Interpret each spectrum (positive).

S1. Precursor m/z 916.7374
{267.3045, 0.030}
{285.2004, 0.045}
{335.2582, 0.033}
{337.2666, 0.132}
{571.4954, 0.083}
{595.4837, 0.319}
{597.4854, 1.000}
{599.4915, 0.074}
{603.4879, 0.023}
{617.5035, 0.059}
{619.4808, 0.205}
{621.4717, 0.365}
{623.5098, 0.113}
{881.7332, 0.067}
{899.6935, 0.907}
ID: The ion is C59H98NO6+. RT 25.8 min.

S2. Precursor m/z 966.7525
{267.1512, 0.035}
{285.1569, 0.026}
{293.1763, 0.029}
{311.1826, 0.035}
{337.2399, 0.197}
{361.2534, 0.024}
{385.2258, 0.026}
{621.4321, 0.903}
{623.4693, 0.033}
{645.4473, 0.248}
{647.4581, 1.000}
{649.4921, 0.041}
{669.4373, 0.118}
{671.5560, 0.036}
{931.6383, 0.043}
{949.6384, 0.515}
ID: Tentative composition C63H100NO6+. RT 25.8 min.

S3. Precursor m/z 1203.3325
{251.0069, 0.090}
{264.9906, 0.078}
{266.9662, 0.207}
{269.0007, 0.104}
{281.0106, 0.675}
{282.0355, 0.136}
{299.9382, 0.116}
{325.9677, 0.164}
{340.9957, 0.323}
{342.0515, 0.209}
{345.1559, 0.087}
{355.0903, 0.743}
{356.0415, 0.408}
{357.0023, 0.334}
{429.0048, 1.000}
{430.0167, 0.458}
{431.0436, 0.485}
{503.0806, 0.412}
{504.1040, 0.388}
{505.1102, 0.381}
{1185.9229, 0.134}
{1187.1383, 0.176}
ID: Likely siloxane background ion. This scan alone may not settle the call. (p = 0.93). RT 25.9 min.

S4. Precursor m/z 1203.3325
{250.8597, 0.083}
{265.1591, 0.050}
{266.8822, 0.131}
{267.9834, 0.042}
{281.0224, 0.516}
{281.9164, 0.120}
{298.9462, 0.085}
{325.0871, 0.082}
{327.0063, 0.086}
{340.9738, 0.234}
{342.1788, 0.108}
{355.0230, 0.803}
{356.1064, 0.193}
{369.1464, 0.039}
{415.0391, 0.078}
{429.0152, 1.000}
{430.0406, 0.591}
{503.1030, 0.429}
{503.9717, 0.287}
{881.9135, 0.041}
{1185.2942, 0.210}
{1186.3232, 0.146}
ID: Likely siloxane background ion. This scan alone may not settle the call. (p = 0.93). RT 25.9 min.

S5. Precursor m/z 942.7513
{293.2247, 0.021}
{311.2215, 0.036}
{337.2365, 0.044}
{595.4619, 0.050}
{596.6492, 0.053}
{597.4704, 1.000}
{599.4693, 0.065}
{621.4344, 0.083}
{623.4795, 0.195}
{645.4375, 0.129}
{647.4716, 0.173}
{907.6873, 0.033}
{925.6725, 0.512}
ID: Tentative composition C61H100NO6+. RT 25.9 min.

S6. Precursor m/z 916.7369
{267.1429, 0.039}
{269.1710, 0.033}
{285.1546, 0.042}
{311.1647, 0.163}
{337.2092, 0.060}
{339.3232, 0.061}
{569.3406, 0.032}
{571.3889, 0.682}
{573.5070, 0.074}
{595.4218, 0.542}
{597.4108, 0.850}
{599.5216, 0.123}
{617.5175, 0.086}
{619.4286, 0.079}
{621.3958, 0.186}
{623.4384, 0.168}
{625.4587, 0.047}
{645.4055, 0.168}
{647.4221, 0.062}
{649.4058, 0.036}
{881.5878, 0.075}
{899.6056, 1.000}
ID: Tentative composition C59H98NO6+. RT 26.0 min.

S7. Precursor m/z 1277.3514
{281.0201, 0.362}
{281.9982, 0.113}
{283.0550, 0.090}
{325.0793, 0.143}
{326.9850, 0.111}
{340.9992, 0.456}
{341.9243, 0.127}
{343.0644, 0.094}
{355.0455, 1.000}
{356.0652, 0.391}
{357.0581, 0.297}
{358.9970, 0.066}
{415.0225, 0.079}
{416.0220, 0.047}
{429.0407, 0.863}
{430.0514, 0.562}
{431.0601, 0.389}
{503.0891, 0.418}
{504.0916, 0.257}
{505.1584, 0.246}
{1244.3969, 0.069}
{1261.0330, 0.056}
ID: Likely siloxane background ion. This scan alone may not settle the call. (p = 0.93). RT 26.0 min.

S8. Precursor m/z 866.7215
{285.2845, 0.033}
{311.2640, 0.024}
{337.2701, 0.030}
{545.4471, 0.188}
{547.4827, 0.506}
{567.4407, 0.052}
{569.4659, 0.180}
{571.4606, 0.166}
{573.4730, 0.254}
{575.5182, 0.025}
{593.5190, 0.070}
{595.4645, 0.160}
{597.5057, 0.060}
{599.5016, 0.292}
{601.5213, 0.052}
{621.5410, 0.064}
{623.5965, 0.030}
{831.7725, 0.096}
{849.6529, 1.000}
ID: The ion is C55H96NO6+. RT 26.0 min.

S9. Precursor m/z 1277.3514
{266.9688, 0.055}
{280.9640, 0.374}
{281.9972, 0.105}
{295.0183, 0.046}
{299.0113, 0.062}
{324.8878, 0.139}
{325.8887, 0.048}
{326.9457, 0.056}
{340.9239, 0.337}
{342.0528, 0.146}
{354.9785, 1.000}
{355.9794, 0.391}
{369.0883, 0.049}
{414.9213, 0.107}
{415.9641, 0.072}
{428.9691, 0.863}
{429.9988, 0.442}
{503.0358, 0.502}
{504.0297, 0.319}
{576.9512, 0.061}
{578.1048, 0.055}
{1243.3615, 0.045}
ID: Likely siloxane background ion. This scan alone may not settle the call. (p = 0.93). RT 26.0 min.

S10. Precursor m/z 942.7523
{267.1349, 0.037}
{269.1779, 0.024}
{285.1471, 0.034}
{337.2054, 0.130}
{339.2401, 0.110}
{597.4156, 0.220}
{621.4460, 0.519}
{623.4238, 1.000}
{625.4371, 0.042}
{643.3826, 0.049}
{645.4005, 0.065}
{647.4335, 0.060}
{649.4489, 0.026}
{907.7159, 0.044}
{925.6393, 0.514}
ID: Tentative composition C61H100NO6+. RT 26.1 min.

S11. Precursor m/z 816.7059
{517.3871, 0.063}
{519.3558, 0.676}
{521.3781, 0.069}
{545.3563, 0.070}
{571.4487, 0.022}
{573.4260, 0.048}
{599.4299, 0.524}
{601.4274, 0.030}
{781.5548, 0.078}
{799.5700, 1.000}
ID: Tentative composition C51H94NO6+. This scan alone may not settle the call. Much of the strong signal is not assigned to this ion. RT 26.1 min.

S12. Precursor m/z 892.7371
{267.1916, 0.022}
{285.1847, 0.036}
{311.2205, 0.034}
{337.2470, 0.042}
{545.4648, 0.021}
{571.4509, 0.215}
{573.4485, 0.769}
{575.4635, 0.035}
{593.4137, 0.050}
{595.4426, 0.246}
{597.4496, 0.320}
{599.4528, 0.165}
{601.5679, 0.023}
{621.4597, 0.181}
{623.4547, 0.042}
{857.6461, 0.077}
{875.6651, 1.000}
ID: Tentative composition C57H98NO6+. This scan alone may not settle the call. Much of the strong signal is not assigned to this ion. RT 26.1 min.

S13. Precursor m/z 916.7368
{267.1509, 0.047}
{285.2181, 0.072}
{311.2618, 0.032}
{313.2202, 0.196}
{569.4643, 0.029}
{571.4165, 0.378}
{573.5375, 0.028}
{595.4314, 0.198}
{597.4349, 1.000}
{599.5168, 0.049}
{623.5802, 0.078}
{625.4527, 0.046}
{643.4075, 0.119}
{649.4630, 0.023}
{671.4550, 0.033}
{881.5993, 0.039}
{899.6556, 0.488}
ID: Tentative composition C59H98NO6+. RT 26.1 min.

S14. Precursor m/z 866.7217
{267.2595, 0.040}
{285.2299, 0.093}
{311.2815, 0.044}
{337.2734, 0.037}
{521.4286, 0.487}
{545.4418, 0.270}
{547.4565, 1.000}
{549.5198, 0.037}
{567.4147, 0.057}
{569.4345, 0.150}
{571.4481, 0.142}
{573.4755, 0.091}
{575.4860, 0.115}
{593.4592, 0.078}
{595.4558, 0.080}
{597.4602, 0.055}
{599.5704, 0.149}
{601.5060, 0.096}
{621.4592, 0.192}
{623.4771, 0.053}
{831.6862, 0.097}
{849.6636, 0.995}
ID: Tentative composition C55H96NO6+. Much of the strong signal is not assigned to this ion. RT 26.2 min.

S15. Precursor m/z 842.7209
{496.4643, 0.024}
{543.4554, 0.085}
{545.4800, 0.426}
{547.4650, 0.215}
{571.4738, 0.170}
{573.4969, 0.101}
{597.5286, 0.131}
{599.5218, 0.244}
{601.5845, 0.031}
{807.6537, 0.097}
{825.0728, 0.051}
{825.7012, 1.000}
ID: Tentative composition C53H96NO6+. RT 26.2 min.

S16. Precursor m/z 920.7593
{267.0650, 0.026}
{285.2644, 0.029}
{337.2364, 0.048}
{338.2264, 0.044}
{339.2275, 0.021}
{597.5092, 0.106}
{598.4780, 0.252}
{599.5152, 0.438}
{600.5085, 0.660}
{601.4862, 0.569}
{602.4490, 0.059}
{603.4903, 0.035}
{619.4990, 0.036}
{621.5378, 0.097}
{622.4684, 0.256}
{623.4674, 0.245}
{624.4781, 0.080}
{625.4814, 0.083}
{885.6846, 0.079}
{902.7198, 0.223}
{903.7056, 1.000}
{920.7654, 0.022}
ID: Tentative composition C59H100NO6+. What was isolated is the M+2 isotope of that ion. RT 26.2 min.

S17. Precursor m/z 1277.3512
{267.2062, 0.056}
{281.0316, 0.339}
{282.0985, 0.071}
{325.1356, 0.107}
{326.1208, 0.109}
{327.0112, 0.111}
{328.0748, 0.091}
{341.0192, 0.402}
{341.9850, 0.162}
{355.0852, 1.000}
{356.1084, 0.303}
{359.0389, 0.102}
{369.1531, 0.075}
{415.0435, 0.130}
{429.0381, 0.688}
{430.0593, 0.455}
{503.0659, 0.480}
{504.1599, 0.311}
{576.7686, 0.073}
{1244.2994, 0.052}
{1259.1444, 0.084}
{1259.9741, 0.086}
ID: Likely siloxane background ion. This scan alone may not settle the call. (p = 0.93). RT 26.2 min.

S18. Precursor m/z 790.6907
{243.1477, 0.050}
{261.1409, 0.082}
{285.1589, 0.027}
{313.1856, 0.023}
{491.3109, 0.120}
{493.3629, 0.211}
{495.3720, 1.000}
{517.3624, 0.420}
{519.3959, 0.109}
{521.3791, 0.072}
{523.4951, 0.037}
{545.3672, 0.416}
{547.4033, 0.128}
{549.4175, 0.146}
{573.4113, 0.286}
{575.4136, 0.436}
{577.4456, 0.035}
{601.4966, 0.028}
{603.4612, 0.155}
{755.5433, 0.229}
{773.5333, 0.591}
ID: The ion is C49H92NO6+. This scan alone may not settle the call. Much of the strong signal is not assigned to this ion. RT 26.2 min.

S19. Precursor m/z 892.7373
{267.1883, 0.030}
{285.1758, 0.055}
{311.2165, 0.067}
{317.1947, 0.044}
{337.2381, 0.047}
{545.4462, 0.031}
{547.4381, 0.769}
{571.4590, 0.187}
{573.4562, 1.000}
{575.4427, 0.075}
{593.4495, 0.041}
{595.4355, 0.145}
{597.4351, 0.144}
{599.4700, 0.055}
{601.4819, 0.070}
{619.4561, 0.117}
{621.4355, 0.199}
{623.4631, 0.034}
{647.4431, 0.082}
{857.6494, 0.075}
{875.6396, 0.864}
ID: Tentative composition C57H98NO6+. RT 26.2 min.

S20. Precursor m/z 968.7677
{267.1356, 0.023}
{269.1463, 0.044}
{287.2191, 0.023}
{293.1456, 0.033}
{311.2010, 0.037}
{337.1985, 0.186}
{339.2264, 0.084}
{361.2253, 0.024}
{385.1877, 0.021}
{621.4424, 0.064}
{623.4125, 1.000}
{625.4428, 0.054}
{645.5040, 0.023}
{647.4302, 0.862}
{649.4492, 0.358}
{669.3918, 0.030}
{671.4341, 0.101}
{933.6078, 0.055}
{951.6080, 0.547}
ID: Tentative composition C63H102NO6+. RT 26.2 min.

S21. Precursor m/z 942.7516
{267.1467, 0.034}
{285.1791, 0.030}
{293.1921, 0.028}
{311.2089, 0.048}
{313.2450, 0.207}
{595.4728, 0.029}
{597.4312, 0.801} "C41H57O3+"
{599.4904, 0.034}
{621.4915, 0.086}
{623.4547, 1.000} "C39H61NO5+•"
{625.4831, 0.045} "C40H65O5+"
{669.4411, 0.151}
{907.6558, 0.037}
{925.6599, 0.404}
ID: Tentative composition C61H100NO6+. Likely class: Glycerolipids. (p = 0.85). RT 26.3 min.

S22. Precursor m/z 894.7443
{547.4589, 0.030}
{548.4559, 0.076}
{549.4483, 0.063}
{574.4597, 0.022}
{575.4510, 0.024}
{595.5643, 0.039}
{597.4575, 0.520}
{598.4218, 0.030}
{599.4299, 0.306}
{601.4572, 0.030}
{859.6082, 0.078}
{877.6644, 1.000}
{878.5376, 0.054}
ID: Tentative composition C57H98NO6+. What was isolated is the M+2 isotope of that ion. RT 26.3 min.

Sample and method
Organism or sample type: Homo sapiens
Instrument: LTQ Velos ETD
Sample: material: blood plasma; clinical group: undiagnosed disease network participant (proband or relative); method: LC-MS/MS lipidomics positive mode
Study: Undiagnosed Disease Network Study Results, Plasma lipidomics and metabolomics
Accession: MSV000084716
